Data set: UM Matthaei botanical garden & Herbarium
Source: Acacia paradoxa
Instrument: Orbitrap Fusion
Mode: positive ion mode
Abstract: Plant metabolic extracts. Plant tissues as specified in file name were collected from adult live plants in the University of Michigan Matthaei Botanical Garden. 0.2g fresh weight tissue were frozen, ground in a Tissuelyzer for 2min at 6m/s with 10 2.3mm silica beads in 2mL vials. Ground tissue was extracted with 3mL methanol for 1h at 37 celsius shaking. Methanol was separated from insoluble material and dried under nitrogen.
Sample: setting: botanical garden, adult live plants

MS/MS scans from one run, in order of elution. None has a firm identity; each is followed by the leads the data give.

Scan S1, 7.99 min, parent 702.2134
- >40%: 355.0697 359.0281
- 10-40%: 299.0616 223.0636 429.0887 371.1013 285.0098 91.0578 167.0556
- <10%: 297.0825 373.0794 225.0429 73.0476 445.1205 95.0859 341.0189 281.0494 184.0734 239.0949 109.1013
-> Likely siloxane background ion.

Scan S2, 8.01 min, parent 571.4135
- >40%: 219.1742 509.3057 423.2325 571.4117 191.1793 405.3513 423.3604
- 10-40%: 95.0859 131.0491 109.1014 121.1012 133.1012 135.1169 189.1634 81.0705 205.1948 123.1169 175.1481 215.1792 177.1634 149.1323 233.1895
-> Fragments with one fitting formula: 149.1323 C11H17+, 135.1169 C10H15+, 133.1012 C10H13+, 123.1169 C9H15+, 109.1014 C8H13+, 95.0859 C7H11+, 81.0705 C6H9+. No confident formula. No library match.

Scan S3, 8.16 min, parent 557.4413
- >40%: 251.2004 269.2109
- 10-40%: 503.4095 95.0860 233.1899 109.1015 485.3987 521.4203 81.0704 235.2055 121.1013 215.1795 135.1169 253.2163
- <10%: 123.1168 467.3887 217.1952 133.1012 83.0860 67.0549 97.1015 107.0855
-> Ion C32H61O7+, likely [M+H]+ of C32H60O7; structure open.
Annotated peaks: 521.4203 C32H57O5+; 503.4095 C32H55O4+; 485.3987 C32H53O3+; 467.3887 C32H51O2+; 269.2109 C16H29O3+; 253.2163 C16H29O2+; 251.2004 C16H27O2+; 235.2055 C16H27O+; 233.1899 C16H25O+; 217.1952 C16H25+; 215.1795 C16H23+; 135.1169 C10H15+; 133.1012 C10H13+; 123.1168 C9H15+; 109.1015 C8H13+; 107.0855 C8H11+; 97.1015 C7H13+; 95.0860 C7H11+; 83.0860 C6H11+; 81.0704 C6H9+; 67.0549 C5H7+

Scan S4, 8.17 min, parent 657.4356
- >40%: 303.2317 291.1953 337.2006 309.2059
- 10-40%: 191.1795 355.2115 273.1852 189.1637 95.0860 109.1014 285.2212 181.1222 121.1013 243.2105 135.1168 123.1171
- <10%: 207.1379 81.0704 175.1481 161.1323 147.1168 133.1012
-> Best ion formula, uncertain: C39H61O8+.
Annotated peaks: 355.2115 C19H31O6+; 337.2006 C19H29O5+; 309.2059 C18H29O4+; 303.2317 C20H31O2+; 291.1953 C18H27O3+; 285.2212 C20H29O+; 273.1852 C18H25O2+; 243.2105 C18H27+; 207.1379 C13H19O2+; 191.1795 C14H23+; 189.1637 C14H21+; 181.1222 C11H17O2+; 175.1481 C13H19+; 161.1323 C12H17+; 147.1168 C11H15+; 135.1168 C10H15+; 133.1012 C10H13+; 123.1171 C9H15+; 109.1014 C8H13+; 95.0860 C7H11+; 81.0704 C6H9+

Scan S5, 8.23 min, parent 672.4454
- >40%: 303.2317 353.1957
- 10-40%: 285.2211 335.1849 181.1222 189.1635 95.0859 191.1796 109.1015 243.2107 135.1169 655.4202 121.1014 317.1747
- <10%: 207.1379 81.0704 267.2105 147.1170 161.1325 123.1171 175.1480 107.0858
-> Neutral losses: NH3 to 655.4202. Formula candidates: C39H62NO8+ (100% of fragment height). If C39H62NO8+: fragment formulas: 655.4202 C39H59O8+, 353.1957 C19H29O6+, 335.1849 C19H27O5+, 317.1747 C19H25O4+, 303.2317 C20H31O2+, 285.2211 C20H29O+, 267.2105 C20H27+, 243.2107 C18H27+, 207.1379 C13H19O2+, 191.1796 C14H23+, 189.1635 C14H21+, 181.1222 C11H17O2+, 175.1480 C13H19+, 161.1325 C12H17+, 147.1170 C11H15+, 135.1169 C10H15+, 123.1171 C9H15+, 109.1015 C8H13+, 107.0858 C8H11+, 95.0859 C7H11+, 81.0704 C6H9+. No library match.

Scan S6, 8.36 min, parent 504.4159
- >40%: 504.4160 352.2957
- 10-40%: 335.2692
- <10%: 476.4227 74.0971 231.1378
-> Formula candidates: C30H54N3O3+ (87% of fragment height). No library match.

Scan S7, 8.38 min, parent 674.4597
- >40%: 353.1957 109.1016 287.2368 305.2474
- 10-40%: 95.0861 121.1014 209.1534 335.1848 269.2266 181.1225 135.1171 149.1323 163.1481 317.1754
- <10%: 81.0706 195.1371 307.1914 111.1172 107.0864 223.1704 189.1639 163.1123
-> Fragments with one fitting formula: 163.1481 C12H19+, 163.1123 C11H15O+, 149.1323 C11H17+, 135.1171 C10H15+, 111.1172 C8H15+, 109.1016 C8H13+, 107.0864 C8H11+, 95.0861 C7H11+, 81.0706 C6H9+. Formula candidates: C32H69NO11P+ (97% of fragment height); C39H64NO8+ (97% of fragment height). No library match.

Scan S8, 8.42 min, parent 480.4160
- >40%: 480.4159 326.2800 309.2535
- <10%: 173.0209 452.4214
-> Formula candidates: C28H54N3O3+ (80% of fragment height). Top candidate: [M+H]+ of C28H53N3O3. If C28H54N3O3+: fragments: 326.2800 C18H36N3O2+, 309.2535 C18H33N2O2+. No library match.
